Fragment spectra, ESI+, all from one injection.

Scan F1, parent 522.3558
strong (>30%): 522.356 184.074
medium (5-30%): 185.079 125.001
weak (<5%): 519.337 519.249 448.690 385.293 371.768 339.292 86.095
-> Composition C26H53NO7P+; not identified further. A better scan would help confirm this. RT 8.6 min.
Peak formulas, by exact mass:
- 522.356: precursor
- 125.001: C2H6O4P+

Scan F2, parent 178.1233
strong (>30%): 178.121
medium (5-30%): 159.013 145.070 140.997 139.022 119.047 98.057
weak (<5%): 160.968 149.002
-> Best ion formula, uncertain: C11H16NO+. A better scan would help confirm this. RT 8.6 min.

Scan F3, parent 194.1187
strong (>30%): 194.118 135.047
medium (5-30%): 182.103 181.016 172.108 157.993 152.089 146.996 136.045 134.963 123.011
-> Best ion formula, uncertain: C11H16NO2+. A better scan would help confirm this. RT 8.9 min.

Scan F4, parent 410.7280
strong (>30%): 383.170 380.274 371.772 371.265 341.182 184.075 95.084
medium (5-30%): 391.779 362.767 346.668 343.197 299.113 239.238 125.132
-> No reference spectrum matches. Formula: undetermined. RT 9.1 min.

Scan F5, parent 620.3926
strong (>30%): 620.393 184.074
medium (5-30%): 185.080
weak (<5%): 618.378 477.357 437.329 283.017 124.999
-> Ion C31H59NO9P+, likely [M+H]+ of C31H58NO9P; structure open. RT 9.2 min.
Peak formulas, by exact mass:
- 620.393: precursor
- 124.999: C2H6O4P+

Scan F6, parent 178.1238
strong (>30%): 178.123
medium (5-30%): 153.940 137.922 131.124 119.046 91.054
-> Best ion formula, uncertain: C11H16NO+. A better scan would help confirm this. RT 9.4 min.

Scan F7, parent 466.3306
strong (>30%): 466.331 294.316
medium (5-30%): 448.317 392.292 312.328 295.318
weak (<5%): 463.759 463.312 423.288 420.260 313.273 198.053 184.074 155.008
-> Probably LPE O-18:1, C23H48NO6P, as [M+H]+. RT 9.4 min.
Peak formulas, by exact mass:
- 466.331: precursor
- 448.317: C23H47NO5P+
- 423.288: C21H44O6P+
- 392.292: C20H43NO4P+
- 313.273: C19H37O3+
- 294.316: C20H40N+

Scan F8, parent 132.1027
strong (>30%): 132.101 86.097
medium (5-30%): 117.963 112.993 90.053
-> Ion C6H14NO2+, likely [M+H]+ of C6H13NO2; structure open. RT 9.4 min.
Candidates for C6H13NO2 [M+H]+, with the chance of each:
- 30% Isoleucine, CCC(C)C(N)C(=O)O
- 3% Leucine, CC(C)CC(N)C(=O)O
- 67% not listed
Peak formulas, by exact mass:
- 132.101: precursor
- 86.097: C5H12N+

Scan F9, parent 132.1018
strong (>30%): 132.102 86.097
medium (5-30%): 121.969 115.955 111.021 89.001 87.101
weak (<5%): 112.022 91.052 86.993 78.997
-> Tentatively Leucine, CC(C)CC(N)C(=O)O or a related isomer (C6H13NO2, [M+H]+). Class: Carboxylic acids and derivatives. A better scan would help confirm this. RT 9.5 min.
Candidates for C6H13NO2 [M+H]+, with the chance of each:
- 67% Leucine, CC(C)CC(N)C(=O)O
- 4% Isoleucine, CCC(C)C(N)C(=O)O
- 29% not listed
Peak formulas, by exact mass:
- 132.102: precursor
- 86.097: C5H12N+

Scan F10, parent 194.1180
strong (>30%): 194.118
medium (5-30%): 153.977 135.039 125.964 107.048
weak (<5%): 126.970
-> Best ion formula, uncertain: C11H16NO2+. RT 9.7 min.

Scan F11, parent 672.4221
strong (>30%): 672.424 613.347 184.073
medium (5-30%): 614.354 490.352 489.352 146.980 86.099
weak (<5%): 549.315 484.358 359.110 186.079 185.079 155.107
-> Best ion formula, uncertain: C33H64NNaO9P+. RT 9.7 min.
Peak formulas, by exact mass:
- 672.424: precursor
- 613.347: C30H55NaO9P+
- 490.352: C27H49NNaO5+
- 489.352: C28H50NaO5+
- 155.107: C9H15O2+
- 146.980: C2H5NaO4P+

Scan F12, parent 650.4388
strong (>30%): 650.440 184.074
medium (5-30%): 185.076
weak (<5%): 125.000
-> A weak lead: PC 25:1;O, C33H64NO9P, [M+H]+. RT 9.8 min.
Peak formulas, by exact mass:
- 650.440: precursor
- 184.074: C5H15NO4P+
- 125.000: C2H6O4P+

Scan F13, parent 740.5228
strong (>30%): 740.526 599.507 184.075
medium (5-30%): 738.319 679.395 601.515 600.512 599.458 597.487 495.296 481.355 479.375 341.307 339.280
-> Composition C41H75NO8P+; not identified further. RT 9.8 min.
Peak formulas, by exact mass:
- 740.526: precursor
- 599.458: C38H64O3P+
- 479.375: C29H51O5+
- 341.307: C24H39N+•
- 184.075: C12H10NO+

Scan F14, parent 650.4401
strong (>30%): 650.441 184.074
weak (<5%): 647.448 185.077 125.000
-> A weak lead: PC 25:1;O, C33H64NO9P, [M+H]+. RT 9.8 min.
Peak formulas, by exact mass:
- 650.441: precursor
- 125.000: C2H6O4P+

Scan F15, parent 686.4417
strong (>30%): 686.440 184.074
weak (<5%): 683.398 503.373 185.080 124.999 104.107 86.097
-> Probably PS O-30:4, C36H64NO9P, as [M+H]+. RT 9.8 min.
Peak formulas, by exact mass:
- 686.440: precursor
- 184.074: C12H10NO+

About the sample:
Organism: Mus musculus
Instrument: Bruker impact HD (Q-TOF)
Study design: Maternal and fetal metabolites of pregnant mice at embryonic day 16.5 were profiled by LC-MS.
Time: embryonic day 16.5
Data set: Maternal and fetal metabolites GF/SPF E16.5 (mouse)
